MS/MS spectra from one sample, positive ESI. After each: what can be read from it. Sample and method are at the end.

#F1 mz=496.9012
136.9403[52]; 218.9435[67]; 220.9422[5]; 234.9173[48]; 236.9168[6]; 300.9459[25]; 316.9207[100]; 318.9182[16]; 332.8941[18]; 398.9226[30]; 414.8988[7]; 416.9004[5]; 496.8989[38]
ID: Reads as inorganic or metal-containing ion. tR 0.4 min.

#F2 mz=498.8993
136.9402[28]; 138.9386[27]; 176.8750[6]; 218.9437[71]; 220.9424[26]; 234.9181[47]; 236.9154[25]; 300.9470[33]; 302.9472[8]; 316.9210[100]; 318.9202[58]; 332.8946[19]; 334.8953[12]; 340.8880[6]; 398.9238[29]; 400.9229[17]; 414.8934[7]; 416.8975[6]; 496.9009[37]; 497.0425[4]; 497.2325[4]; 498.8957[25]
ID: Reads as inorganic or metal-containing ion. tR 0.4 min.

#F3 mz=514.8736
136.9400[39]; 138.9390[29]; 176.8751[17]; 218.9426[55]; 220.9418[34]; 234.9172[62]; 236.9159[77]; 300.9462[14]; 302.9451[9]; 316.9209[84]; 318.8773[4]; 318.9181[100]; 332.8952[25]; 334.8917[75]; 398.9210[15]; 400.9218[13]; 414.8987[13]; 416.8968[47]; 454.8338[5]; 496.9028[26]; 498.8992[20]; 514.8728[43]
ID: Reads as inorganic or metal-containing ion. tR 0.4 min.

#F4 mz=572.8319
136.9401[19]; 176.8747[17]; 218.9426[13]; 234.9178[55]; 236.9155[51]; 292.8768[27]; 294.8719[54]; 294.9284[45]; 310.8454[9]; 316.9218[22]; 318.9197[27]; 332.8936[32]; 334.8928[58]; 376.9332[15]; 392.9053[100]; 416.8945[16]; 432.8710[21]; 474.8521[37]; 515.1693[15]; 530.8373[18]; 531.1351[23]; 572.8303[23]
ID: Reads as inorganic or metal-containing ion. tR 0.4 min.

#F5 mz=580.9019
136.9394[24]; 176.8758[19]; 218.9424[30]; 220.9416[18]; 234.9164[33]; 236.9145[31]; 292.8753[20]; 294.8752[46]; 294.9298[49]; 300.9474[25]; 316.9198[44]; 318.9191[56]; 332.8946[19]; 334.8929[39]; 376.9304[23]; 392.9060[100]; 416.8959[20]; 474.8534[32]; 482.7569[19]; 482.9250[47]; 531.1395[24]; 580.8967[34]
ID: Reads as inorganic or metal-containing ion. tR 0.4 min.

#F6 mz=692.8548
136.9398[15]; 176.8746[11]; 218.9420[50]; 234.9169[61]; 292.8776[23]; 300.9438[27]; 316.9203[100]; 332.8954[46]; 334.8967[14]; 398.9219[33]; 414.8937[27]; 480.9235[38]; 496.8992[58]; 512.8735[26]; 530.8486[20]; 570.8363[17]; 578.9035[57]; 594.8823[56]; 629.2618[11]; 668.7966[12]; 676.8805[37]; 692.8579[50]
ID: Reads as inorganic or metal-containing ion. tR 0.4 min.

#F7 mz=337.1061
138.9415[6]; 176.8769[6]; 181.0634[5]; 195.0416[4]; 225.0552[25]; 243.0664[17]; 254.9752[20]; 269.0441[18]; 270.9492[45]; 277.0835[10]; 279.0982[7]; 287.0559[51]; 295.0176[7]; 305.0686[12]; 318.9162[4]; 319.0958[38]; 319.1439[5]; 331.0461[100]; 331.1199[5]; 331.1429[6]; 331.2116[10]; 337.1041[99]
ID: Tentative composition C18H18NaO5+. This scan alone may not settle the call. Some main peaks are unassigned, so the spectrum may be mixed. tR 0.5 min.

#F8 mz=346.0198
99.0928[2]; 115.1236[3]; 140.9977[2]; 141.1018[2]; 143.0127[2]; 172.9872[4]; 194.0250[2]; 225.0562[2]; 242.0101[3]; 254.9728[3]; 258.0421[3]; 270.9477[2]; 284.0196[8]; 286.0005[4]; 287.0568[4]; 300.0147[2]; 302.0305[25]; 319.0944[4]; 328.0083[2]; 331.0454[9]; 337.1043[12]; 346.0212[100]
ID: Neutral losses: CO2 to 302.0305, C2H4O2 to 286.0005. Small ions: 115.1236 C6H15N2+, 99.0928 C5H11N2+. Formula: undetermined. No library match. tR 0.5 min.

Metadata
Organism or sample type: Mus musculus
Method: QTOF positive mode
Material: plasma
Treatment: Mediterranean diet (maternal)
Time: 10.1 months of age
Title: Metabolomics Workbench ST000779 - GNPS - Lipidomics pilot project for mice exposure to bisphenol A and high fat diets
Keywords: Metabolomics Workbench, ST000779, MS analysis
